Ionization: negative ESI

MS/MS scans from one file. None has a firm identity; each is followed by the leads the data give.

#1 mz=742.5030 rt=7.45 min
++++ (> 50 %): 279.2330 [C18H31O2-]	742.5062 [C40H73NO9P- (precursor)]
+++ (15–50 %): 255.2331 [C16H31O2-]
++ (4–15 %): 78.9589 [O3P-]
+ (≤ 4 %): 152.9961 [C3H6O5P-]
Result: C40H73NO9P-; most likely C40H74NO9P as [M-H]-. No structure assigned. Class: Glycerophospholipids. (p = 0.72).
Chance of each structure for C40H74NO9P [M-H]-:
CCCCCC=CCC=CCCCCCCCC(=O)OC(COC(=O)CCCCCCCCCCCCCCC)COP(=O)(O)OCCNC=O (in silico) (0.06)
CCCCCC=CCC=CCCCCCCCC(=O)OC(COC(=O)CCCCCCCCCCCCCCC)COP(=O)(O)OCC(N)C=O (in silico) (0.03)
none of these (0.91)

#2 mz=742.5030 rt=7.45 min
++++ (> 50 %): 279.2331 [C18H31O2-]	742.5055 [C40H73NO9P- (precursor)]
+++ (15–50 %): 255.2332 [C16H31O2-]
++ (4–15 %): 78.9589 [O3P-]
Result: C40H73NO9P-; most likely C40H74NO9P as [M-H]-. No structure assigned. Class: Glycerophospholipids. (p = 0.72).
Chance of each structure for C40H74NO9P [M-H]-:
CCCCCC=CCC=CCCCCCCCC(=O)OC(COC(=O)CCCCCCCCCCCCCCC)COP(=O)(O)OCCNC=O (in silico) (0.06)
CCCCCC=CCC=CCCCCCCCC(=O)OC(COC(=O)CCCCCCCCCCCCCCC)COP(=O)(O)OCC(N)C=O (in silico) (0.03)
none of these (0.91)

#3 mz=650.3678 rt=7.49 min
++++ (> 50 %): 255.2334 [C16H31O2-]	650.3686 [C31H57NO11P- (precursor)]
+++ (15–50 %): 78.9590 [O3P-]	152.9961 [C3H6O5P-]	171.1029 [C9H15O3-]	391.2260 [C19H36O6P-]	563.3362 [C28H52O9P- loss of C3H5NO2]
++ (4–15 %): 307.0955 [C12H20O7P-]	409.2361 [C19H38O7P-]
Result: Probably PS 25:1;O, C31H58NO11P, as [M-H]-. (p = 0.83)

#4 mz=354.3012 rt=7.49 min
++++ (> 50 %): 354.3036 [C21H40NO3- (precursor)]
+++ (15–50 %): 84.0454 [C4H6NO-]	116.0718 [C5H10NO2-]
++ (4–15 %): 310.3117 [C20H40NO- loss of CO2]
Result: C21H40NO3-; most likely C21H41NO3 as [M-H]-. No structure assigned. (p = 0.89).
Chance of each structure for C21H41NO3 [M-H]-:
N-Palmitoyl valine, CCCCCCCCCCCCCCCC(=O)NC(C(=O)O)C(C)C (0.16)
none of these (0.84)

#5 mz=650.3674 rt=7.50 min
++++ (> 50 %): 255.2331 [C16H31O2-]	563.3355 [C28H52O9P- loss of C3H5NO2]	650.3681 [C31H57NO11P- (precursor)]
+++ (15–50 %): 78.9590 [O3P-]	152.9959 [C3H6O5P-]	171.1028 [C9H15O3-]	391.2257 [C19H36O6P-]
++ (4–15 %): 307.0953 [C12H20O7P-]	409.2363 [C19H38O7P-]
Result: Probably PS 25:1;O, C31H58NO11P, as [M-H]-. (p = 0.83)

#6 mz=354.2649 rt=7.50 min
++++ (> 50 %): 84.0453 [C4H6NO-]	116.0717 [C5H10NO2-]
+++ (15–50 %): 354.2629 [C20H36NO4- (precursor)]
++ (4–15 %): 310.3115
Result: Ion formula probably C20H36NO4-. (p = 0.81)

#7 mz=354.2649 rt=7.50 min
++++ (> 50 %): 84.0454 [C4H6NO-]	116.0717 [C5H10NO2-]
+++ (15–50 %): 354.2633 [C20H36NO4- (precursor)]
++ (4–15 %): 310.3116
Result: Ion formula probably C20H36NO4-. (p = 0.81)

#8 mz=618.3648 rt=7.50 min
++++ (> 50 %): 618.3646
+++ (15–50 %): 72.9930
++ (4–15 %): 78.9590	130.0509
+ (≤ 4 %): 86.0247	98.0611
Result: Low-mass fragments fit 130.0509 C5H8NO3-, 98.0611 C5H8NO-, 86.0247 C3H4NO2-, 72.9930 C2HO3-.

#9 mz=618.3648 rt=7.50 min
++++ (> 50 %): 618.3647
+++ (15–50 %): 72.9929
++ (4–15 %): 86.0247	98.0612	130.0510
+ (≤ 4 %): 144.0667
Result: Ranked ion formulas (unconfirmed): C34H52NO9- (score 0.86, explains 100%). Top candidate: [M-H]- of C34H53NO9. If C34H52NO9-: assigned ions: 144.0667 C6H10NO3-, 130.0510 C5H8NO3-, 98.0612 C5H8NO-, 86.0247 C3H4NO2-, 72.9929 C2HO3-.

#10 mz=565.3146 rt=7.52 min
++++ (> 50 %): 78.9590 [O3P-]	565.3149 [C27H50O10P- (precursor)]
+++ (15–50 %): 255.2331 [C16H31O2-]
++ (4–15 %): 152.9959 [C3H6O5P-]	173.0820 [C8H13O4-]
Result: A weak lead: PA 24:1;O2, C27H51O10P, [M-H]-. (p = 0.93)

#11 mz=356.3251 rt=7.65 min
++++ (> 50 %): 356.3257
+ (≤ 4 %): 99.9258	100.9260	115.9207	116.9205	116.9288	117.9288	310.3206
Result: Ion formula probably C22H43O3-. The selected precursor is its M+1 isotope peak.

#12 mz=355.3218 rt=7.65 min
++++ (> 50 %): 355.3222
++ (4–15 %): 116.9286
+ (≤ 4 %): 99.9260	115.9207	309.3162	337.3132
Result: Ion formula probably C22H43O3-.

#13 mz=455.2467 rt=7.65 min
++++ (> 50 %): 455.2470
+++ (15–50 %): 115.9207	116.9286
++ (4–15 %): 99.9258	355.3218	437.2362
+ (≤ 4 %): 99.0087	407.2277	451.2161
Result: Precursor loses H2O to 437.2362. Low-mass fragments fit 99.0087 C4H3O3-.

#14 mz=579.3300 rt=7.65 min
++++ (> 50 %): 78.9589 [O3P-]	579.3306 [C28H52O10P- (precursor)]
+++ (15–50 %): 255.2331 [C16H31O2-]
++ (4–15 %): 125.0973 [C8H13O-]	152.9959 [C3H6O5P-]	187.0978 [C9H15O4-]
+ (≤ 4 %): 96.9697	208.8857	323.0904	391.2256	409.2338
Result: Probably PA 25:1;O2, C28H53O10P, as [M-H]-. (p = 0.87)

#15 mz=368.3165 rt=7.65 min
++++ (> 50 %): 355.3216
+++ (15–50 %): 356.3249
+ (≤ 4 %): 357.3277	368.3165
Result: Composition C22H42NO3-; not identified further. This scan alone may not settle the call. Much of the strong signal is not assigned to this ion.
